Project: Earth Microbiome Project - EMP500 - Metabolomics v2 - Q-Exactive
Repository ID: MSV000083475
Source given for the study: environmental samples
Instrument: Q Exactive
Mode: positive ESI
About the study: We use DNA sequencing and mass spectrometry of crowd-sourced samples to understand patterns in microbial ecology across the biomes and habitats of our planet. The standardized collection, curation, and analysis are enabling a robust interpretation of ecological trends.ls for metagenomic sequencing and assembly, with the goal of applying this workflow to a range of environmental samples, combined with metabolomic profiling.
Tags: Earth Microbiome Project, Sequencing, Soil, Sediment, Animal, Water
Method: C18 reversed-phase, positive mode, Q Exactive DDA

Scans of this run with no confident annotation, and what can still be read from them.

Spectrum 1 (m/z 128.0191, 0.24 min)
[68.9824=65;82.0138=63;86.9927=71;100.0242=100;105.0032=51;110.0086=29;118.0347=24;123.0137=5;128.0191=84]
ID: Likely magnesium adduct ion: MgC3H6NO3+.

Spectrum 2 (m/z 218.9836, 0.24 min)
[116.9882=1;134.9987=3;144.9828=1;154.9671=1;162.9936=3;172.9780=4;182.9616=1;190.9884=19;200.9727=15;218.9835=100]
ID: Likely inorganic or metal-containing ion. This scan alone may not settle the call.

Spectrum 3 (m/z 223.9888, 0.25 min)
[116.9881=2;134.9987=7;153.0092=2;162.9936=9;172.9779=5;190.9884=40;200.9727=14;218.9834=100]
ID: Likely metal adduct ion.

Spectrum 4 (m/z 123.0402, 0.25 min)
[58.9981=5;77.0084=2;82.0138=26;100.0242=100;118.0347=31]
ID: Likely magnesium adduct ion: MgC4H7N2O+.

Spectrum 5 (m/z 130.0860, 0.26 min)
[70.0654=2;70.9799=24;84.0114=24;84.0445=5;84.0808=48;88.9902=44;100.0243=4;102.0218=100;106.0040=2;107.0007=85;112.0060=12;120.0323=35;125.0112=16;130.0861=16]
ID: C6H12NO2+; most likely C6H11NO2 as [M+H]+. No structure assigned. Much of the strong signal is not assigned to this ion.

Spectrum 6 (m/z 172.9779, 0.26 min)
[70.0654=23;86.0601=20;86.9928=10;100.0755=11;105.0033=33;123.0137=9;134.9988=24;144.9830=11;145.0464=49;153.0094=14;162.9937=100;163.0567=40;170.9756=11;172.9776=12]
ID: Losses from the precursor: CO to 144.9830.

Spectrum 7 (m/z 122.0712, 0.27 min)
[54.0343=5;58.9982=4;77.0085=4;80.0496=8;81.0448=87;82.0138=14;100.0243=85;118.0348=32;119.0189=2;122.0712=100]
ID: The ion is C6H8N3+. May be an in-source fragment.

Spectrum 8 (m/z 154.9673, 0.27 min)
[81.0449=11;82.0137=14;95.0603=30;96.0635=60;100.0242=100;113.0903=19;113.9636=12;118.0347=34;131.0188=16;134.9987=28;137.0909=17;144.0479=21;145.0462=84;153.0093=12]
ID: No confident match or formula.

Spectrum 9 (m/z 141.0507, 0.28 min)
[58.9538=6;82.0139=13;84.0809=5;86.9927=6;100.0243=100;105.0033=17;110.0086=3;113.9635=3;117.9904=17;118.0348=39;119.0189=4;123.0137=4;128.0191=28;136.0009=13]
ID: Likely magnesium adduct ion: MgC4H9N2O2+.

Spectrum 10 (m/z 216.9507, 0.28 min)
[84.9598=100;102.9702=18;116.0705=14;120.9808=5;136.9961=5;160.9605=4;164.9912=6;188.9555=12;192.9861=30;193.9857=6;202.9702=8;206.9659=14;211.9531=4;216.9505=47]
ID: Likely inorganic or metal-containing ion.

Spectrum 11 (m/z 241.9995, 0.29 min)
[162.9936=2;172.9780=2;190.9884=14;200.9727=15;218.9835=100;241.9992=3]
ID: Likely inorganic or metal-containing ion.

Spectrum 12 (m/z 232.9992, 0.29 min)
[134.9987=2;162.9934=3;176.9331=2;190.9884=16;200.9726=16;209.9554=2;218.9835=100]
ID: Likely inorganic or metal-containing ion.

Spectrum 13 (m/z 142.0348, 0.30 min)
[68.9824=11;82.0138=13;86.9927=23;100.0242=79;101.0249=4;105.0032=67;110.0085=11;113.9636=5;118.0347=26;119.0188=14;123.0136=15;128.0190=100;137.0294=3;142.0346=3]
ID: Losses from the precursor: CH4O to 110.0085, C2H2O to 100.0242, C2H4O2 to 82.0138.

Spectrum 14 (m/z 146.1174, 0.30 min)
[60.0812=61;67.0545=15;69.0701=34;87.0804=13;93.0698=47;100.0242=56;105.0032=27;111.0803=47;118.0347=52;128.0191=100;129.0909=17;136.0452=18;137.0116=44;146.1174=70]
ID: The ion is C7H16NO2+.

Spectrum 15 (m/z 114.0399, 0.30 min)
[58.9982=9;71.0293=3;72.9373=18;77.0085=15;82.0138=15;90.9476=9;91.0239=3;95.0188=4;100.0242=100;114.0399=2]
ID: Likely magnesium adduct ion: MgC3H8NO2+.
